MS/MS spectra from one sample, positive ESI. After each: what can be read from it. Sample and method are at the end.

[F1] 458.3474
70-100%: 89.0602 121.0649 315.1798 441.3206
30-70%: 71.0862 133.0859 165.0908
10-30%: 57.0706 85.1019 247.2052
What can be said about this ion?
Fragments: 165.0908 C10H13O2+, 121.0649 C8H9O+, 71.0862 C5H11+. Composition C25H48NO6+; not identified further. Class: Benzene and substituted derivatives. Confidence 1.00. RT 220 s.

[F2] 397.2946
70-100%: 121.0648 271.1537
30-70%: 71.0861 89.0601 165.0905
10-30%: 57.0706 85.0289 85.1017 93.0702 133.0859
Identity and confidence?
Composition C23H41O5+; not identified further. Confidence 1.00. RT 210 s.

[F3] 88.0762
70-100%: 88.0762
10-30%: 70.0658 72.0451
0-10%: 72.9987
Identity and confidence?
Neutral losses: H2O to 70.0658. Assigned ions: 72.0451 C3H6NO+, 70.0658 C4H8N+. C4H10NO+; most likely C4H9NO as [M+H]+. No structure assigned. Confidence 0.83. RT 212 s.

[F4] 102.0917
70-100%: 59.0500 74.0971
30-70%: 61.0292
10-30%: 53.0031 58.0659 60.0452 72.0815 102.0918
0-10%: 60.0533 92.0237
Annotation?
Neutral losses: CO to 74.0971, CH2O to 72.0815, C3H6 to 60.0452. Assigned ions: 74.0971 C4H12N+, 72.0815 C4H10N+, 60.0452 C2H6NO+, 59.0500 C3H7O+, 58.0659 C3H8N+. Best ion formula, uncertain: C5H12NO+. Confidence 0.90. RT 220 s.

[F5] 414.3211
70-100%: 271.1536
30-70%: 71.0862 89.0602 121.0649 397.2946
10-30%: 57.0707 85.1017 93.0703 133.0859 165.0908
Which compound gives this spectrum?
Composition C23H44NO5+; not identified further. Confidence 1.00. RT 219 s.

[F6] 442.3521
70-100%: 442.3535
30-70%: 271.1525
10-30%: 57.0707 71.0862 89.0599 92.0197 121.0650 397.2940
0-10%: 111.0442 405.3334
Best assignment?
Best ion formula, uncertain: C25H48NO5+. RT 220 s.

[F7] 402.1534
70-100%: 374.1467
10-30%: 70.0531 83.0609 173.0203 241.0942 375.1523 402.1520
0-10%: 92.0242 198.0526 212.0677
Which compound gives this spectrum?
By mass alone: 92.0242 C4H2N3+, 83.0609 C4H7N2+. Candidate ion formulas, none certain: C15H22ClN9NaO+ (score 0.39, explains 90%). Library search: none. RT 216 s.

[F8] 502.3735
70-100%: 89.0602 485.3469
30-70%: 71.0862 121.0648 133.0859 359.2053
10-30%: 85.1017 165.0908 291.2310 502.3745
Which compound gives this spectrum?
Peaks explained: 165.0908 C10H13O2+, 121.0648 C8H9O+, 71.0862 C5H11+. [M+NH4]+ of C27H48O7; a weak lead is CCCCCCCCCc1ccc(OCCOCCOCCOCCOCCOCCO)cc1 or something close to it. Class: Benzene and substituted derivatives. Confidence 0.51. RT 212 s.
Ranked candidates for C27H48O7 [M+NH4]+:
- CCCCCCC(C)(C)c1ccc(OCCOCCOCCOCCOCCOCCO)cc1 0.21
- CCCCCCCCCc1ccc(OCCOCCOCCOCCOCCOCCO)cc1 0.14
- not listed 0.65

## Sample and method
Sample origin: Homo sapiens
Acquired on: Q-Exactive MS
Study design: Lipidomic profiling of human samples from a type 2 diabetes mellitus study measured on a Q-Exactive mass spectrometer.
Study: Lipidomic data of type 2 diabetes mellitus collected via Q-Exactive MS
Keywords: metabolomics
